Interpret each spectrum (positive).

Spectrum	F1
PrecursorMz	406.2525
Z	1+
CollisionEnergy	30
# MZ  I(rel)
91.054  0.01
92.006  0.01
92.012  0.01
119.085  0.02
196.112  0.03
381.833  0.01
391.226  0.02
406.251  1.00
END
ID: Tentatively diAMS, CC(C)(c1ccccc1)c1ccc(Nc2ccc(C(C)(C)c3ccccc3)cc2)cc1 (C30H31N, [M+H]+). Likely class: Benzene and substituted derivatives. Confidence 0.68. RT = 1738 s.
Candidates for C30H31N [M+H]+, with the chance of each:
diAMS, CC(C)(c1ccccc1)c1ccc(Nc2ccc(C(C)(C)c3ccccc3)cc2)cc1 68%
something else 32%

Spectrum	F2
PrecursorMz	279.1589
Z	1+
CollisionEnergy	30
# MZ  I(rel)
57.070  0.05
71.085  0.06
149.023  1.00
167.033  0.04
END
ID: Peaks explained: 149.023 C8H5O3+, 71.085 C5H11+, 57.070 C4H9+. Tentatively MEHP, CCCCC(CC)COC(=O)c1ccccc1C(=O)O (C16H22O4, [M+H]+). Likely class: Benzene and substituted derivatives. Confidence 0.67. RT = 1732 s.
Candidates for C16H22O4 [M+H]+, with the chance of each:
MEHP, CCCCC(CC)COC(=O)c1ccccc1C(=O)O 67%
Octyl hydrogen phthalate, CCCCCCCCOC(=O)c1ccccc1C(=O)O 4%
something else 29%

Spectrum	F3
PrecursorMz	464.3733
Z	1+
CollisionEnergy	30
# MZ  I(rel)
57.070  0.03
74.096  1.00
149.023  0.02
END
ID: Ion formula probably C28H50NO4+. Confidence 0.78. RT = 1732 s

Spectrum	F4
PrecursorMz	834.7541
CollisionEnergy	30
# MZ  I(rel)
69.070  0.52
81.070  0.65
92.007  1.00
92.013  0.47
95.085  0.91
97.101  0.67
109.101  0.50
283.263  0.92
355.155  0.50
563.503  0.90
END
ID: Ion formula C52H100NO6+; adduct and structure open. Likely class: Glycerolipids. Confidence 1.00. RT = 1731 s

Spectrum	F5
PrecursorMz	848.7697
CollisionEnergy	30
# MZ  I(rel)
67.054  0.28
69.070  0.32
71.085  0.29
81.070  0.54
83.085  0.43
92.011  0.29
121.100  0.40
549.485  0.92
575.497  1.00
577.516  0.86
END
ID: Ion formula C53H102NO6+; adduct and structure open. Likely class: Glycerolipids. Confidence 1.00. RT = 1746 s

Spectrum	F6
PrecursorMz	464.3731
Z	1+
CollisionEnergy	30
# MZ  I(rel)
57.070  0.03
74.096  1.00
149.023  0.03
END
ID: Ion formula probably C28H50NO4+. Confidence 0.78. RT = 1752 s

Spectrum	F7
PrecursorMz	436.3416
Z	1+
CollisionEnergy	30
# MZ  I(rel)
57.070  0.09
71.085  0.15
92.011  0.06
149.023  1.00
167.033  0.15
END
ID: Likely formula C26H42O4 ([M+NH4]+, ion C26H46NO4+). Likely class: Benzene and substituted derivatives. Confidence 0.93. RT = 1753 s.
Candidates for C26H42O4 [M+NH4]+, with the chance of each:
Dinonyl phthalate, CCCCCCCCCOC(=O)c1ccccc1C(=O)OCCCCCCCCC 11%
Octyl decyl phthalate, CCCCCCCCCCOC(=O)c1ccccc1C(=O)OCCCCCCCC 5%
1-O-heptyl 2-O-undecyl benzene-1,2-dicarboxylate, CCCCCCCCCCCOC(=O)c1ccccc1C(=O)OCCCCCCC 4%
bis(2-ethylheptyl) benzene-1,2-dicarboxylate, CCCCCC(CC)COC(=O)c1ccccc1C(=O)OCC(CC)CCCCC 3%
something else 77%

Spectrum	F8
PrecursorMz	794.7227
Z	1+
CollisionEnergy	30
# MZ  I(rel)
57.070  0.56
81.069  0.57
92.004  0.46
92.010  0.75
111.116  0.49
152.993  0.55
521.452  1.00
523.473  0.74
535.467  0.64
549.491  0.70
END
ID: Ion formula C49H96NO6+; adduct and structure open. RT = 1744 s

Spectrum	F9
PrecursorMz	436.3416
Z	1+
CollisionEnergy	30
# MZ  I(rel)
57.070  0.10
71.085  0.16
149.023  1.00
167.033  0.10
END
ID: Likely formula C26H42O4 ([M+NH4]+, ion C26H46NO4+). Likely class: Benzene and substituted derivatives. Confidence 0.93. RT = 1747 s.
Candidates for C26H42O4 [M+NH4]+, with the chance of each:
Dinonyl phthalate, CCCCCCCCCOC(=O)c1ccccc1C(=O)OCCCCCCCCC 11%
Octyl decyl phthalate, CCCCCCCCCCOC(=O)c1ccccc1C(=O)OCCCCCCCC 5%
1-O-heptyl 2-O-undecyl benzene-1,2-dicarboxylate, CCCCCCCCCCCOC(=O)c1ccccc1C(=O)OCCCCCCC 4%
bis(2-ethylheptyl) benzene-1,2-dicarboxylate, CCCCCC(CC)COC(=O)c1ccccc1C(=O)OCC(CC)CCCCC 3%
something else 77%

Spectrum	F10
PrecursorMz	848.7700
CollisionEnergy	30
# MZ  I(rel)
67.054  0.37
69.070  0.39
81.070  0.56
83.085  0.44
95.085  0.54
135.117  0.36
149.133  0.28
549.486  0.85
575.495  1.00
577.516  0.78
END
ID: Main product ions: 577.516 C37H69O4+, 549.486 C35H65O4+, 95.085 C7H11+, 81.070 C6H9+. Ion formula C53H102NO6+; adduct and structure open. Likely class: Glycerolipids. Confidence 1.00. RT = 1739 s

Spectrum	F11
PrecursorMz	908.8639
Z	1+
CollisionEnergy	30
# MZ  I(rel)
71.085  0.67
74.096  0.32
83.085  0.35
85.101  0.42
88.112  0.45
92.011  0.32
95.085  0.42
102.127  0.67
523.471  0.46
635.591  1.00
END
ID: Ion formula probably C57H114NO6+. Likely class: Glycerolipids. Confidence 0.84. RT = 1736 s

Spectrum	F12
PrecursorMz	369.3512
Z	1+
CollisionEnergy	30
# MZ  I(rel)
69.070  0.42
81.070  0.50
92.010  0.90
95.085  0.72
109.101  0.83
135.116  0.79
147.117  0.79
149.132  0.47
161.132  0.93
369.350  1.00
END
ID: [M+H-2H2O]+ of C27H48O2; a weak lead is 5-beta-cholestan-3-beta,6-beta-diol, CC(C)CCCC(C)C1CCC2C3CC(O)C4CC(O)CCC4(C)C3CCC12C or something close to it. Likely class: Steroids and steroid derivatives. Confidence 0.65. RT = 1736 s

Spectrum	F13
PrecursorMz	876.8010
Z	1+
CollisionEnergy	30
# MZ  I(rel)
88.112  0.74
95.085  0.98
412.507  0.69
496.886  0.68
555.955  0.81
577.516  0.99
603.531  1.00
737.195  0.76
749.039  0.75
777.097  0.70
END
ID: Peaks explained: 577.516 C37H69O4+, 95.085 C7H11+. Ion formula C55H106NO6+; adduct and structure open. Some main peaks are unassigned, so the spectrum may be mixed. RT = 1750 s

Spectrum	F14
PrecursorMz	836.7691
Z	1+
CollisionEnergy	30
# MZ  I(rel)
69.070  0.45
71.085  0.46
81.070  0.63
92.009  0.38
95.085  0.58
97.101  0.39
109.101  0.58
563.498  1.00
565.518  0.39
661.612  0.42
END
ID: Fragments: 109.101 C8H13+, 95.085 C7H11+, 81.070 C6H9+, 71.085 C5H11+. Ion formula C52H102NO6+; adduct and structure open. Likely class: Glycerolipids. Confidence 1.00. RT = 1752 s

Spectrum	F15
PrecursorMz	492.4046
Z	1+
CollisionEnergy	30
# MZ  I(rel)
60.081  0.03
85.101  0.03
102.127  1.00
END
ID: Ion formula probably C30H54NO4+. Confidence 0.81. RT = 1735 s

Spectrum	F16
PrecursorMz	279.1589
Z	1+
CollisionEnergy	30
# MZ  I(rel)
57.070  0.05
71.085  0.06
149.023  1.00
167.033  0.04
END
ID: Tentatively MEHP, CCCCC(CC)COC(=O)c1ccccc1C(=O)O (C16H22O4, [M+H]+). Likely class: Benzene and substituted derivatives. Confidence 0.66. RT = 1738 s.
Candidates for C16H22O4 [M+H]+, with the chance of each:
MEHP, CCCCC(CC)COC(=O)c1ccccc1C(=O)O 66%
Octyl hydrogen phthalate, CCCCCCCCOC(=O)c1ccccc1C(=O)O 4%
something else 30%

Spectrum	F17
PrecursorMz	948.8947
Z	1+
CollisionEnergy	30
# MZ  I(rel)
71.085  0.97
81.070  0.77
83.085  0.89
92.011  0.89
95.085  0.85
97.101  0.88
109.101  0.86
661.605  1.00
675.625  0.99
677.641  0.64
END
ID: Ion formula C60H118NO6+; adduct and structure open. Likely class: Glycerolipids. Confidence 0.99. RT = 1742 s

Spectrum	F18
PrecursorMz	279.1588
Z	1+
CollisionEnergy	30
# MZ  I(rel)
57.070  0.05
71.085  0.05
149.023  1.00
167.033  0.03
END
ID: Tentatively MEHP, CCCCC(CC)COC(=O)c1ccccc1C(=O)O (C16H22O4, [M+H]+). Likely class: Benzene and substituted derivatives. Confidence 0.66. RT = 1751 s.
Candidates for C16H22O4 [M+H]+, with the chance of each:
MEHP, CCCCC(CC)COC(=O)c1ccccc1C(=O)O 66%
Octyl hydrogen phthalate, CCCCCCCCOC(=O)c1ccccc1C(=O)O 4%
something else 30%

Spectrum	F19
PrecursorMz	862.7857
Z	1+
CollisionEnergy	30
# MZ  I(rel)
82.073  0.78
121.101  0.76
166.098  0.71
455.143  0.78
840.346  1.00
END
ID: Ion formula probably C54H104NO6+. RT = 1740 s

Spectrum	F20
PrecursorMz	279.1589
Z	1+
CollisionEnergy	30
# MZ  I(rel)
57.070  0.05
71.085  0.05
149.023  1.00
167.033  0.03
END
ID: Tentatively MEHP, CCCCC(CC)COC(=O)c1ccccc1C(=O)O (C16H22O4, [M+H]+). Likely class: Benzene and substituted derivatives. Confidence 0.66. RT = 1745 s.
Candidates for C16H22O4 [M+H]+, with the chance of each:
MEHP, CCCCC(CC)COC(=O)c1ccccc1C(=O)O 66%
Octyl hydrogen phthalate, CCCCCCCCOC(=O)c1ccccc1C(=O)O 4%
something else 30%

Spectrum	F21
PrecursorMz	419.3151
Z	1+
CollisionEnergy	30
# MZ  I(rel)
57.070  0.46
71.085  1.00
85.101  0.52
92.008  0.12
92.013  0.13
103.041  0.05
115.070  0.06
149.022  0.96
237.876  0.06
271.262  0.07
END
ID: Likely formula C26H42O4 ([M+H]+, ion C26H43O4+). Likely class: Benzene and substituted derivatives. Confidence 0.96. RT = 1742 s.
Candidates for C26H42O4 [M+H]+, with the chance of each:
Diisononyl phthalate, CC(C)CCCCCCOC(=O)c1ccccc1C(=O)OCCCCCCC(C)C 30%
Bis(3,5,5-trimethylhexyl) phthalate, CC(CCOC(=O)c1ccccc1C(=O)OCCC(C)CC(C)(C)C)CC(C)(C)C 5%
bis(2,4-dimethylheptyl) benzene-1,2-dicarboxylate, CCCC(C)CC(C)COC(=O)c1ccccc1C(=O)OCC(C)CC(C)CCC 3%
something else 62%

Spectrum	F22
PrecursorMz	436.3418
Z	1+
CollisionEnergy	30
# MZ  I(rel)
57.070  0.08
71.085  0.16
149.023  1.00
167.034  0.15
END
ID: Likely formula C26H42O4 ([M+NH4]+, ion C26H46NO4+). Likely class: Benzene and substituted derivatives. Confidence 0.93. RT = 1734 s.
Candidates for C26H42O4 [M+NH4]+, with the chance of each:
Dinonyl phthalate, CCCCCCCCCOC(=O)c1ccccc1C(=O)OCCCCCCCCC 11%
Octyl decyl phthalate, CCCCCCCCCCOC(=O)c1ccccc1C(=O)OCCCCCCCC 5%
1-O-heptyl 2-O-undecyl benzene-1,2-dicarboxylate, CCCCCCCCCCCOC(=O)c1ccccc1C(=O)OCCCCCCC 4%
bis(2-ethylheptyl) benzene-1,2-dicarboxylate, CCCCCC(CC)COC(=O)c1ccccc1C(=O)OCC(CC)CCCCC 3%
something else 77%

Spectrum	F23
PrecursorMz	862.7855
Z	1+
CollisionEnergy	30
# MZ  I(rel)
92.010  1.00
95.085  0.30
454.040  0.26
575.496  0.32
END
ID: Ion formula probably C54H104NO6+. RT = 1734 s

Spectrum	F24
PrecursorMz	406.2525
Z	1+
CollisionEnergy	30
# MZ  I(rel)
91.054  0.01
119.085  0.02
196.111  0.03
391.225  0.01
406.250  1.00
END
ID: Peaks explained: 196.111 C14H14N+, 119.085 C9H11+, 91.054 C7H7+. [M+H]+ of C30H31N, probably diAMS, CC(C)(c1ccccc1)c1ccc(Nc2ccc(C(C)(C)c3ccccc3)cc2)cc1. Likely class: Benzene and substituted derivatives. Confidence 0.85. RT = 1750 s.
Candidates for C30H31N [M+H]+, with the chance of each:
diAMS, CC(C)(c1ccccc1)c1ccc(Nc2ccc(C(C)(C)c3ccccc3)cc2)cc1 85%
something else 15%

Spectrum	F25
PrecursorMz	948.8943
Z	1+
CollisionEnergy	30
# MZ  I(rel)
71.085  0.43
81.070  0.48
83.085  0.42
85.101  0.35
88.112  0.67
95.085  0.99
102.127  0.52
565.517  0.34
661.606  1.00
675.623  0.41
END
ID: Ion formula C60H118NO6+; adduct and structure open. Likely class: Glycerolipids. Confidence 1.00. RT = 1728 s

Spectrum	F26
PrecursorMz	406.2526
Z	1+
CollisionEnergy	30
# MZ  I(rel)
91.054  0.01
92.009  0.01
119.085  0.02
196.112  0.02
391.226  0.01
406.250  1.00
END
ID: Assigned ions: 196.112 C14H14N+, 119.085 C9H11+. Tentatively diAMS, CC(C)(c1ccccc1)c1ccc(Nc2ccc(C(C)(C)c3ccccc3)cc2)cc1 (C30H31N, [M+H]+). Likely class: Benzene and substituted derivatives. Confidence 0.68. RT = 1744 s.
Candidates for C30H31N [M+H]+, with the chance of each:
diAMS, CC(C)(c1ccccc1)c1ccc(Nc2ccc(C(C)(C)c3ccccc3)cc2)cc1 68%
something else 32%

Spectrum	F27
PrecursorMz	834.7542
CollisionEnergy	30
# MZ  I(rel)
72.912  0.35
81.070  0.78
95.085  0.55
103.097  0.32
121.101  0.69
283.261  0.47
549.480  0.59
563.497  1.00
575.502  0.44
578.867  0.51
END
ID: Ion formula C52H100NO6+; adduct and structure open. RT = 1746 s

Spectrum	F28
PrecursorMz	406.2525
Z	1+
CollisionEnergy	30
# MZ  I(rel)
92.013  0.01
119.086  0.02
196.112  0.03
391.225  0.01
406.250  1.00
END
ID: Tentatively diAMS, CC(C)(c1ccccc1)c1ccc(Nc2ccc(C(C)(C)c3ccccc3)cc2)cc1 (C30H31N, [M+H]+). Likely class: Benzene and substituted derivatives. Confidence 0.68. RT = 1731 s.
Candidates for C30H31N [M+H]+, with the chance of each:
diAMS, CC(C)(c1ccccc1)c1ccc(Nc2ccc(C(C)(C)c3ccccc3)cc2)cc1 68%
something else 32%

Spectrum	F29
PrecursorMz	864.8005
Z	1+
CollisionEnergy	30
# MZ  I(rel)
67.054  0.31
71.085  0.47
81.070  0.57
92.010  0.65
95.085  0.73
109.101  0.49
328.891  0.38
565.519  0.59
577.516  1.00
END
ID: Ion formula probably C54H106NO6+. RT = 1733 s

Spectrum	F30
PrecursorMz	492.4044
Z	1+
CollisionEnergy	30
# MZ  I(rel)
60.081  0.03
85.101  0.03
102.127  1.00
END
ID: Ion formula probably C30H54NO4+. Confidence 0.81. RT = 1742 s

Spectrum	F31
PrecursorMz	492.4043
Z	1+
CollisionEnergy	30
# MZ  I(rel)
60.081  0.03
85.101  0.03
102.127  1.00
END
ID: Ion formula probably C30H54NO4+. Confidence 0.81. RT = 1748 s

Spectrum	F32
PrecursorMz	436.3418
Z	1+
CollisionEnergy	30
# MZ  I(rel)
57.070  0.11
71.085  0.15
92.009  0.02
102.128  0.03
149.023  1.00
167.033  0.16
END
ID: Fragments: 167.033 C8H7O4+, 149.023 C8H5O3+, 71.085 C5H11+, 57.070 C4H9+. Likely formula C26H42O4 ([M+NH4]+, ion C26H46NO4+). Likely class: Benzene and substituted derivatives. Confidence 0.93. RT = 1740 s.
Candidates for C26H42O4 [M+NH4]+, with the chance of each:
Dinonyl phthalate, CCCCCCCCCOC(=O)c1ccccc1C(=O)OCCCCCCCCC 11%
Octyl decyl phthalate, CCCCCCCCCCOC(=O)c1ccccc1C(=O)OCCCCCCCC 5%
1-O-heptyl 2-O-undecyl benzene-1,2-dicarboxylate, CCCCCCCCCCCOC(=O)c1ccccc1C(=O)OCCCCCCC 4%
bis(2-ethylheptyl) benzene-1,2-dicarboxylate, CCCCCC(CC)COC(=O)c1ccccc1C(=O)OCC(CC)CCCCC 3%
something else 77%

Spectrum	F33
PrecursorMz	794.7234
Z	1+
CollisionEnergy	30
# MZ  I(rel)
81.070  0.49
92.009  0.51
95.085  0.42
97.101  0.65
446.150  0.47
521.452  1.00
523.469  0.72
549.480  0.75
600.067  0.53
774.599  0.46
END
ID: Assigned ions: 523.469 C33H63O4+, 97.101 C7H13+. Ion formula C49H96NO6+; adduct and structure open. RT = 1735 s

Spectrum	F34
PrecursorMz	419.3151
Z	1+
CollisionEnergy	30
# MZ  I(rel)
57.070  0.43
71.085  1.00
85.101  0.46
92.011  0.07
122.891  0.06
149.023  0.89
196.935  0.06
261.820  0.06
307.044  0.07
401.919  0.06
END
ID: Likely formula C26H42O4 ([M+H]+, ion C26H43O4+). Likely class: Benzene and substituted derivatives. Confidence 0.97. RT = 1748 s.
Candidates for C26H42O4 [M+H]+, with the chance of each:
Diisononyl phthalate, CC(C)CCCCCCOC(=O)c1ccccc1C(=O)OCCCCCCC(C)C 30%
Bis(3,5,5-trimethylhexyl) phthalate, CC(CCOC(=O)c1ccccc1C(=O)OCCC(C)CC(C)(C)C)CC(C)(C)C 5%
bis(2,4-dimethylheptyl) benzene-1,2-dicarboxylate, CCCC(C)CC(C)COC(=O)c1ccccc1C(=O)OCC(C)CC(C)CCC 3%
something else 62%

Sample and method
Source: Mus musculus
MS platform: Thermo Q Exactive Orbitrap
Run details: dose: 100 uM; strain: 3T3-L1; genotype: wild type; treatment: branched-chain fatty acid mix (iso-FA 16:0, iso-FA 17:0, anteiso-FA 17:0); time: 96 h; material: differentiated adipocytes (cultured cells)
Title: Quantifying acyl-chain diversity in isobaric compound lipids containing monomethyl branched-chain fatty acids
